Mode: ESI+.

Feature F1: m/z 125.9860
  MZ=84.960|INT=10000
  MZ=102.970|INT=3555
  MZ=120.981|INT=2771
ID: Reads as calcium adduct ion (CaC3H4NO2+). Estimated probability 0.65. Retention 4.5 min.

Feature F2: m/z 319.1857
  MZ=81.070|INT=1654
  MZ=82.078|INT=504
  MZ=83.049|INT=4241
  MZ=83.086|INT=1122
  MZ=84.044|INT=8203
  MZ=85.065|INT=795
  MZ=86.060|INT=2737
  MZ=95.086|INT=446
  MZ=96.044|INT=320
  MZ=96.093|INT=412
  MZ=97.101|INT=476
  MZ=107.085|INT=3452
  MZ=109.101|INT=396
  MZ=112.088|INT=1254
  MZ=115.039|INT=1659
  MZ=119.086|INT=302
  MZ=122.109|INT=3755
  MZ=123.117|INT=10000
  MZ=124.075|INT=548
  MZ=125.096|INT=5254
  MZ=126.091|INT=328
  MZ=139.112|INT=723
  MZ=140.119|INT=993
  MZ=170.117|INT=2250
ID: Ion formula probably C17H28NaO4+. Another ion of the same compound would help confirm this. Estimated probability 0.72. Retention 4.5 min.
Peaks:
81.070 = C6H9+
83.049 = C5H7O+
83.086 = C6H11+
85.065 = C5H9O+
95.086 = C7H11+
97.101 = C7H13+
107.085 = C8H11+
115.039 = C5H7O3+
123.117 = C9H15+
125.096 = C8H13O+
139.112 = C9H15O+

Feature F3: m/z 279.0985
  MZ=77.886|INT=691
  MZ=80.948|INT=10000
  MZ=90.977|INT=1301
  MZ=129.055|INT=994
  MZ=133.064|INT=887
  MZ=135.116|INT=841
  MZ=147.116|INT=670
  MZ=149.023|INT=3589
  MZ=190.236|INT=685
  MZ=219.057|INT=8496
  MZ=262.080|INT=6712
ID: Fragments with one fitting formula: 135.116 C10H15+, 129.055 C6H9O3+. Retention 4.6 min.

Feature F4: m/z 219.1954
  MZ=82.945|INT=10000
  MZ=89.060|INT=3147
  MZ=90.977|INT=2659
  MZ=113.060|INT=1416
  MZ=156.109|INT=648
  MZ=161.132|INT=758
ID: Ion formula probably C12H27O3+. Some main peaks are unassigned, so the spectrum may be mixed. Retention 4.7 min.

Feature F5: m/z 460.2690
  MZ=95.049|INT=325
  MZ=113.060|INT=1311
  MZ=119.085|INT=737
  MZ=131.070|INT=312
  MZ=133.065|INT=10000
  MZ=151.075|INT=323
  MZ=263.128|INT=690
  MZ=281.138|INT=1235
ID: Ion formula probably C26H38NO6+. Estimated probability 0.84. Retention 4.7 min.
Peaks:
113.060 = C6H9O2+
119.085 = C9H11+
133.065 = C9H9O+
263.128 = C15H19O4+
281.138 = C15H21O5+

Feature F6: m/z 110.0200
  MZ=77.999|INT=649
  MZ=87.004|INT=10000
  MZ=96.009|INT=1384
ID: Reads as magnesium adduct ion (MgC2H4N3O+). Estimated probability 0.92. Retention 4.8 min.

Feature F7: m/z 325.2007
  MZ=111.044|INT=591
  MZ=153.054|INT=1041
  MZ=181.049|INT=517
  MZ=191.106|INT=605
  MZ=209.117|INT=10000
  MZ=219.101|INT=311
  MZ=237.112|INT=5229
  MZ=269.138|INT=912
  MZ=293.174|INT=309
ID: Likely formula C18H28O5 ([M+H]+, ion C18H29O5+). Estimated probability 0.84. Retention 4.8 min.
Peaks:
111.044 = C6H7O2+
153.054 = C8H9O3+
181.049 = C9H9O4+
191.106 = C12H15O2+
209.117 = C12H17O3+
237.112 = C13H17O4+
269.138 = C14H21O5+

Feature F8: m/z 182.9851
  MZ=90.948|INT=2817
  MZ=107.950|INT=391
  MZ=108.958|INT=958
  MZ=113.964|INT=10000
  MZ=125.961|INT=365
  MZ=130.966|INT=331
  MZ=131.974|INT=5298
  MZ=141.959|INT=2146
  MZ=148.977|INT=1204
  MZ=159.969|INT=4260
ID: Likely inorganic or metal-containing ion. Estimated probability 0.80. Retention 4.9 min.

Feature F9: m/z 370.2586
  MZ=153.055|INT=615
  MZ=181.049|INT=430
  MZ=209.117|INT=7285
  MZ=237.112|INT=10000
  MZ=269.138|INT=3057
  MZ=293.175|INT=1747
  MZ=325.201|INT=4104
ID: Ion formula probably C20H36NO5+. Estimated probability 0.60. Retention 4.9 min.
Peaks:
153.055 = C8H9O3+
181.049 = C9H9O4+
209.117 = C12H17O3+
269.138 = C14H21O5+
293.175 = C17H25O4+
325.201 = C18H29O5+

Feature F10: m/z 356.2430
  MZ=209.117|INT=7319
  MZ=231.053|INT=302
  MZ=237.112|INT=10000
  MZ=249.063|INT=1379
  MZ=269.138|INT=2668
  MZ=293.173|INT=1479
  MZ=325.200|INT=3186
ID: Likely formula C19H30O5 ([M+NH4]+, ion C19H34NO5+). This scan alone may not settle the call. Estimated probability 0.71. Retention 4.9 min.
Peaks:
209.117 = C12H17O3+
269.138 = C14H21O5+
325.200 = C18H29O5+

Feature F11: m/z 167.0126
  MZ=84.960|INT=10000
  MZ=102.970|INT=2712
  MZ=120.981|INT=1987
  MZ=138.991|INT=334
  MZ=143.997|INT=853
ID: Likely inorganic or metal-containing ion. Estimated probability 0.80. Retention 5.0 min.

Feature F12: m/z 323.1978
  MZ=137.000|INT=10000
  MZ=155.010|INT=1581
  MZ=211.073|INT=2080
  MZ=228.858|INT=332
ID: [M+H]+ of C15H31O5P, probably butyl 3-dibutoxyphosphorylpropanoate, CCCCOC(=O)CCP(=O)(OCCCC)OCCCC. Class: Organic phosphonic acids and derivatives. Estimated probability 0.72. Retention 5.1 min.
Peaks:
137.000 = C3H6O4P+
155.010 = C3H8O5P+
211.073 = C7H16O5P+
Structure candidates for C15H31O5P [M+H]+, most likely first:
72% butyl 3-dibutoxyphosphorylpropanoate, CCCCOC(=O)CCP(=O)(OCCCC)OCCCC
28% something else

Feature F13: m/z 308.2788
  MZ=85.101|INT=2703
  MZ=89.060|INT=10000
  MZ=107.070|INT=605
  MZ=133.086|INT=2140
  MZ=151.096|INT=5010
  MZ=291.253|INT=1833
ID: [M+NH4]+ of C16H34O4; a weak lead is 2-[2-(2-decoxyethoxy)ethoxy]ethanol, CCCCCCCCCCOCCOCCOCCO or something close to it. Class: Organooxygen compounds. Estimated probability 0.56. Retention 5.1 min.
Peaks:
85.101 = C6H13+
107.070 = C4H11O3+
151.096 = C6H15O4+
291.253 = C16H35O4+
Structure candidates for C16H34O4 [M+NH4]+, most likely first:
56% 2-[2-(2-decoxyethoxy)ethoxy]ethanol, CCCCCCCCCCOCCOCCOCCO
11% 2-[2-[2-(8-methylnonoxy)ethoxy]ethoxy]ethanol, CC(C)CCCCCCCOCCOCCOCCO
33% something else

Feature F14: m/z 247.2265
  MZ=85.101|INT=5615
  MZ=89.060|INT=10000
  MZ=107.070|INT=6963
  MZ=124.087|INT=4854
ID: [M+H]+ of C14H30O3; a weak lead is 2-(2-decoxyethoxy)ethanol, CCCCCCCCCCOCCOCCO or something close to it. Class: Organooxygen compounds. Estimated probability 0.61. Retention 5.1 min.
Peaks:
85.101 = C6H13+
107.070 = C4H11O3+
Structure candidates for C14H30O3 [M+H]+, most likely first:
61% 2-(2-decoxyethoxy)ethanol, CCCCCCCCCCOCCOCCO
5% 2-[2-(8-methylnonoxy)ethoxy]ethanol, CC(C)CCCCCCCOCCOCCO
34% something else

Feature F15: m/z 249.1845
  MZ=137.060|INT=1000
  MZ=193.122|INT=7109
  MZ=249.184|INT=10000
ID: [M+H]+ of C16H24O2, probably 3',5'-Bis(tert-butyl)-4'-hydroxyacetophenone, CC(=O)c1cc(C(C)(C)C)c(O)c(C(C)(C)C)c1. Estimated probability 0.86. Retention 5.1 min.
Peaks:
137.060 = C8H9O2+
193.122 = C12H17O2+
249.184 = C16H25O2+ precursor
Structure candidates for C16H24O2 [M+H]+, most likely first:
86% 3',5'-Bis(tert-butyl)-4'-hydroxyacetophenone, CC(=O)c1cc(C(C)(C)C)c(O)c(C(C)(C)C)c1
4% 1-(3,5-dibutyl-4-hydroxyphenyl)ethanone, CCCCc1cc(C(C)=O)cc(CCCC)c1O
10% something else

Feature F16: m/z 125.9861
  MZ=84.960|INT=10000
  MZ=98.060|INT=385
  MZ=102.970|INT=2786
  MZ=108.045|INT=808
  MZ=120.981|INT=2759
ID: Reads as calcium adduct ion (CaC3H4NO2+). Estimated probability 0.65. Retention 5.2 min.

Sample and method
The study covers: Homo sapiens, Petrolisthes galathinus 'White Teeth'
Instrument: Q Exactive
Study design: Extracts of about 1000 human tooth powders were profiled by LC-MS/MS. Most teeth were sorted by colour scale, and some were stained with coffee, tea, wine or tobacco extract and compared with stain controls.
Sample: extract: methanol-water (1:1); method: C18 reverse phase, ESI positive, Q Exactive
Title: phase2 1000 teeth
Accession: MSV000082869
